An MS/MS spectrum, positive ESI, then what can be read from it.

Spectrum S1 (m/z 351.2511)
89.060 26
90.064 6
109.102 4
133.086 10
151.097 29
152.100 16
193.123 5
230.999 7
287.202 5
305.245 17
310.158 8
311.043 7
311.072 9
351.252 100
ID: Ion formula probably C19H36NaO4+. This ion alone may not settle the call. Observed at 8.4 min.

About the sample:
Acquired on: Q Exactive
Run type: blank
Study: Iron titration into siderophore standards - negative ionization
Accession: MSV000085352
